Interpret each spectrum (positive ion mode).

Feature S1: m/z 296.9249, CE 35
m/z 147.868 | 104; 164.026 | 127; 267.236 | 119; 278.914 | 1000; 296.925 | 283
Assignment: Reads as inorganic or metal-containing ion. RT = 22.2 min

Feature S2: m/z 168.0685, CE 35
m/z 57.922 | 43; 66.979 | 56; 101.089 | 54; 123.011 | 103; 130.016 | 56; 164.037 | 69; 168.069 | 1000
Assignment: Tentative composition C5H14NO3S+. May be an in-source fragment. RT = 22.3 min

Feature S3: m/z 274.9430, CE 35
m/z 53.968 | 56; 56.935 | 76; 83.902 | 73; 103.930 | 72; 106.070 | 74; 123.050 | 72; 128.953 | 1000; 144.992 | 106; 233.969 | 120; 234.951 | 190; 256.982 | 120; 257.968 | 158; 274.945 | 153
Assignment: Reads as inorganic or metal-containing ion. RT = 22.4 min

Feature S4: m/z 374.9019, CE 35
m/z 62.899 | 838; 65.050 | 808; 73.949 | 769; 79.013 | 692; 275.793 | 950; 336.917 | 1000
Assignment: Reads as inorganic or metal-containing ion. RT = 22.4 min

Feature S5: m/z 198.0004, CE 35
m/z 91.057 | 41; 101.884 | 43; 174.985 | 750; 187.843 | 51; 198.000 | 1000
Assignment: Reads as inorganic or metal-containing ion. RT = 22.4 min

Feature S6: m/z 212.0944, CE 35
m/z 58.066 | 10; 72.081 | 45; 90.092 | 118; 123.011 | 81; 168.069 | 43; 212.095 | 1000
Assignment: Assigned ions: 123.011 C3H7O3S+, 90.092 C4H12NO+, 72.081 C4H10N+. Ion formula C7H18NO4S+; adduct and structure open. RT = 22.5 min.
Chance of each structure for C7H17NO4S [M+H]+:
  C[N+](C)(CCO)CCCS(=O)(=O)[O-], p=0.30
  other, p=0.70

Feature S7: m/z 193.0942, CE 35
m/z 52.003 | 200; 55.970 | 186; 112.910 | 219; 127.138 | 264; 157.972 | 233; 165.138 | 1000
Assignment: Ion formula C8H14N2NaO2+; adduct and structure open. Another ion of the same compound would help confirm this. Much of the strong signal is not assigned to this ion. RT = 22.5 min

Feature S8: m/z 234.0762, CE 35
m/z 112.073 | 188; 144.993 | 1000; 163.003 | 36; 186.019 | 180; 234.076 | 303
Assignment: Peaks explained: 144.993 C3H6NaO3S+, 112.073 C4H11NNaO+. [M+Na]+ of C7H17NO4S; best candidate, uncertain: C[N+](C)(CCO)CCCS(=O)(=O)[O-]. RT = 22.5 min.
Chance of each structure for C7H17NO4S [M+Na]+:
  C[N+](C)(CCO)CCCS(=O)(=O)[O-], p=0.53
  other, p=0.47

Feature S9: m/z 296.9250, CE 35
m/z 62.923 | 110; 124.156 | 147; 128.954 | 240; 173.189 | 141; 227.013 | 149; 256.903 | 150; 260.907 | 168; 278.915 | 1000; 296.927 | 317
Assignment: Reads as inorganic or metal-containing ion. RT = 22.6 min

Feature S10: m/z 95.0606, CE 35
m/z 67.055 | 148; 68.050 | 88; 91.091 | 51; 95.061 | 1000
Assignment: Tentative composition C5H7N2+. RT = 22.6 min

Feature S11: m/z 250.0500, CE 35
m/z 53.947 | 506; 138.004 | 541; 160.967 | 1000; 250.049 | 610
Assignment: Ion formula C7H17KNO4S+; adduct and structure open. Another ion of the same compound would help confirm this. RT = 22.7 min

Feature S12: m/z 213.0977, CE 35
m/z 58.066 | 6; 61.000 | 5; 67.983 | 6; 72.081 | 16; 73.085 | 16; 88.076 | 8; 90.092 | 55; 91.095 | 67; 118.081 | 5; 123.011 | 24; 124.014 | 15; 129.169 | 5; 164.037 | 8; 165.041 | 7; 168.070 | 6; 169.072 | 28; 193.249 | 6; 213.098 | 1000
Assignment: Ion formula C7H18NO4S+; adduct and structure open. The selected precursor is its M+1 isotope peak. RT = 22.8 min

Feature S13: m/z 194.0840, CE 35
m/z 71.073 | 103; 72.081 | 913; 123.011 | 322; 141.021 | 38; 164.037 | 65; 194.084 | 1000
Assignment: Fragment formulas: 164.037 C5H10NO3S+, 123.011 C3H7O3S+, 72.081 C4H10N+. Tentative composition C7H16NO3S+. RT = 22.8 min

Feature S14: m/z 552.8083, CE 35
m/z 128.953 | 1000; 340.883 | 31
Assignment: Reads as inorganic or metal-containing ion. RT = 22.8 min

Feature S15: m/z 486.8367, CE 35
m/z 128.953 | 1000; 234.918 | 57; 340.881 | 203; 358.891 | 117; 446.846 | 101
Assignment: Reads as inorganic or metal-containing ion. RT = 22.8 min

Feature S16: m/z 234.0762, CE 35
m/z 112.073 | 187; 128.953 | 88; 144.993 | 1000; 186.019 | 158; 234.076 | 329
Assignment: Fragments: 144.993 C3H6NaO3S+, 112.073 C4H11NNaO+. [M+Na]+ of C7H17NO4S; best candidate, uncertain: C[N+](C)(CCO)CCCS(=O)(=O)[O-]. RT = 22.9 min.
Chance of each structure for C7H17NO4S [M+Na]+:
  C[N+](C)(CCO)CCCS(=O)(=O)[O-], p=0.53
  other, p=0.47

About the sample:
Organism: Mus musculus
Instrument: Thermo Q Exactive Orbitrap
Run details: method: HILIC, polarity switching, 13C-glucose tracing; genotype: Akita (diabetic dam); material: placenta; chromatography: HILIC; SeQuant ZIC-HILIC (150 x 2.1mm,5um)
Project: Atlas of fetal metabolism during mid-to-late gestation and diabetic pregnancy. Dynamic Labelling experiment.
